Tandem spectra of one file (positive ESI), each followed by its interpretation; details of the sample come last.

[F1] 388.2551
strong (>30%): 89.0593 [C4H9O2+] 133.0860 [C6H13O3+] 177.1111 [C8H17O4+] 371.2291 [C16H35O9+]
medium (5-30%): 283.1733 [C12H27O7+] 327.2036 372.2342
weak (<5%): 78.8991 79.0500 85.0981 87.0443 90.0644 103.0402 107.0709 [C4H11O3+] 108.0588 116.0721 117.0879 124.0757 134.0888 171.0755 178.1154 180.0754 195.1034 195.1253 201.1694 213.0444 221.1364 222.1425 223.1048 237.0511 239.1552 286.1752 352.9901 353.1942 373.2215
Interpretation: Likely Octaethylene glycol, OCCOCCOCCOCCOCCOCCOCCOCCO (C16H34O9, [M+NH4]+). Likely class: Organooxygen compounds. Elutes at 1.0 min.
Possible structures for C16H34O9 [M+NH4]+ (probability): Octaethylene glycol, OCCOCCOCCOCCOCCOCCOCCOCCO (0.89) | not listed (0.11)

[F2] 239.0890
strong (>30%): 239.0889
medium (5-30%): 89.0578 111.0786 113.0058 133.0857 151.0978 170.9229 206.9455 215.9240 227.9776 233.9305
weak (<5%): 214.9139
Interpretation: Ion formula probably C10H16NaO5+. This ion alone may not settle the call. Elutes at 1.2 min.

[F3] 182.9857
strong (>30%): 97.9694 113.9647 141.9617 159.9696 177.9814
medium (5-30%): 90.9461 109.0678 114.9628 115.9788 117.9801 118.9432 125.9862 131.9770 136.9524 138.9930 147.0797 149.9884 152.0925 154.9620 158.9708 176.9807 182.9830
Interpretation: Likely inorganic or metal-containing ion. Elutes at 0.9 min.

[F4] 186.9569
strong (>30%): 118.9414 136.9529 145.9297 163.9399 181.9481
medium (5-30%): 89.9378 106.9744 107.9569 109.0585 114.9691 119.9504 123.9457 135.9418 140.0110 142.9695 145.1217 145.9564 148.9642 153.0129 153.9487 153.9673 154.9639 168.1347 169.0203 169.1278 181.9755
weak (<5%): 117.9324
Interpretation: Likely inorganic or metal-containing ion. This scan alone may not settle the call. Elutes at 1.1 min.

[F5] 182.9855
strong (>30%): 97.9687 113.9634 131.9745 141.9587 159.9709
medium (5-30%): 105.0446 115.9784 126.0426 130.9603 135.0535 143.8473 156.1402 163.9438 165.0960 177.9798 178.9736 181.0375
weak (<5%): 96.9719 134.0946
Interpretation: Likely inorganic or metal-containing ion. Elutes at 0.9 min.

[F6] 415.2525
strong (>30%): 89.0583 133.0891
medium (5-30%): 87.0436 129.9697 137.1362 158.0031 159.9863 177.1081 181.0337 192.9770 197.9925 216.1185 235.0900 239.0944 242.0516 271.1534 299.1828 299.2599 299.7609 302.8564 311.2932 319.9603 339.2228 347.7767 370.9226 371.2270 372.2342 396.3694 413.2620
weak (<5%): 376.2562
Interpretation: Ion formula probably C18H39O10+. Some main peaks are unassigned, so the spectrum may be mixed. Elutes at 1.2 min.

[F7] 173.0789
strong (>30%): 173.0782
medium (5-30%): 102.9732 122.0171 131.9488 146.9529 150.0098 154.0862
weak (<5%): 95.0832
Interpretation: Ion formula probably C6H14NaO4+. This ion alone may not settle the call. Elutes at 1.1 min.

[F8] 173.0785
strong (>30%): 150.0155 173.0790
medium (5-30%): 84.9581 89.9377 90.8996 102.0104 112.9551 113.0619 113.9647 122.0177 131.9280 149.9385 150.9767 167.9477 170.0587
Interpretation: The ion is C6H14NaO4+. This ion alone may not settle the call. Some main peaks are unassigned, so the spectrum may be mixed. Elutes at 1.0 min.

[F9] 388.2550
strong (>30%): 89.0588 [C4H9O2+] 133.0865 [C6H13O3+] 177.1121 [C8H17O4+] 371.2263 [C16H35O9+]
medium (5-30%): 131.0685 178.1120 221.1372 265.1703 283.1789 [C15H25NO4+•] 327.2012 [C14H31O8+] 372.2365 373.2237 388.2512 [C16H38NO9+ precursor]
weak (<5%): 87.0426 91.0704 103.0381 133.0571 133.9245 134.0904 135.1008 149.0107 149.1360 160.1562 161.0838 179.1370 231.1508 239.1518 283.0312 304.9032 328.2118 330.0516 340.2230 353.2212 369.3546
Interpretation: Likely Octaethylene glycol, OCCOCCOCCOCCOCCOCCOCCOCCO (C16H34O9, [M+NH4]+). Likely class: Organooxygen compounds. Elutes at 1.1 min.
Possible structures for C16H34O9 [M+NH4]+ (probability): Octaethylene glycol, OCCOCCOCCOCCOCCOCCOCCOCCO (0.89) | not listed (0.11)

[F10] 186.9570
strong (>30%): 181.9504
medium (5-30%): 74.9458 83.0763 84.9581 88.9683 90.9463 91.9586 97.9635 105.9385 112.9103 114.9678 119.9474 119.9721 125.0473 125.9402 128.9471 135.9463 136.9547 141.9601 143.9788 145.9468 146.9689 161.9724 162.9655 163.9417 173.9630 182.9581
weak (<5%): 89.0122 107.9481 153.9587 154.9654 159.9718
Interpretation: Likely inorganic or metal-containing ion. This scan alone may not settle the call. Elutes at 1.1 min.

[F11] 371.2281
strong (>30%): 89.0592 [C4H9O2+] 133.0857 [C6H13O3+] 177.1112 [C8H17O4+]
medium (5-30%): 134.0905 147.0624 371.2300 [C16H35O9+ precursor]
weak (<5%): 87.0464 90.9458 93.0713 101.0594 105.0440 107.0683 107.0817 131.0699 [C6H11O3+] 175.0974 178.1195 191.0248 194.9543 212.9798 221.1357 239.1557 311.2902 327.1991 327.2515 328.2055 359.8465
Interpretation: Likely Octaethylene glycol, OCCOCCOCCOCCOCCOCCOCCOCCO (C16H34O9, [M+H]+). Likely class: Organooxygen compounds. Elutes at 1.0 min.
Possible structures for C16H34O9 [M+H]+ (probability): Octaethylene glycol, OCCOCCOCCOCCOCCOCCOCCOCCO (0.89) | not listed (0.11)

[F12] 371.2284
strong (>30%): 89.0594 [C4H9O2+] 133.0860 [C6H13O3+]
medium (5-30%): 87.0426 177.1119 [C8H17O4+] 327.2098 371.2294 [C16H35O9+ precursor]
weak (<5%): 129.0610 130.0887 131.0684 134.0884 147.1184 195.1236 204.9849 273.0333 283.1856 285.9626 289.1041
Interpretation: Ion formula probably C16H35O9+. This scan alone may not settle the call. Elutes at 1.0 min.

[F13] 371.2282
strong (>30%): 89.0593 [C4H9O2+] 133.0859 [C6H13O3+] 177.1119 [C8H17O4+]
medium (5-30%): 87.0427 134.0902 178.1183 221.1395 327.2004 [C14H31O8+] 359.2486 371.2275 [C16H35O9+ precursor]
weak (<5%): 107.0709 129.0545 135.0981 147.0674 161.0627 161.1325 175.0889 179.9708 229.9025 230.2020 232.0379 239.1458 243.1209 249.2264 254.9068 270.9388 279.0975 283.0847 283.1797 307.0672 321.8345 329.8344 341.2369 351.1654 353.1106 369.1777
Interpretation: Ion formula probably C16H35O9+. This scan alone may not settle the call. Elutes at 1.0 min.

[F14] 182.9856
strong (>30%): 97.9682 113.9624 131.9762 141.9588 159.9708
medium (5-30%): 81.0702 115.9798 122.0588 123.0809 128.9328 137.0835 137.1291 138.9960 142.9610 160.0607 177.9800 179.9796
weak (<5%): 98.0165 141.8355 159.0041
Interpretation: Likely inorganic or metal-containing ion. Elutes at 0.9 min.

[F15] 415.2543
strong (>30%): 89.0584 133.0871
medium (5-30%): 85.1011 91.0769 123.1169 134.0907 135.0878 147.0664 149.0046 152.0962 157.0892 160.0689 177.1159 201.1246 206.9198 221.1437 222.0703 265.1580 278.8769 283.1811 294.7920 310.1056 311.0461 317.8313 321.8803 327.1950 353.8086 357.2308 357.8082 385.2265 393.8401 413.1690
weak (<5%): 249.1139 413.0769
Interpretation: The ion is C18H39O10+. This scan alone may not settle the call. Elutes at 1.2 min.

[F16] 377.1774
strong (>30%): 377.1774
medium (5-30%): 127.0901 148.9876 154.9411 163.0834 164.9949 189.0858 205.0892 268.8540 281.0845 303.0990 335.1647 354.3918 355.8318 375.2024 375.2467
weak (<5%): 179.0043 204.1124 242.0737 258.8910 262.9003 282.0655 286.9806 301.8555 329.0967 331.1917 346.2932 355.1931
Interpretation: Ion formula probably C22H22FN4O+. Elutes at 1.2 min.

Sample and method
Organism or sample type: Homo sapiens
Mass spectrometer: maXis
Method: RP C18 LC-MS/MS positive, maXis qTOF
Extract: 90% ethanol
Material: feces (swab extract)
Data set: AMG 500 antibiotics 09222016
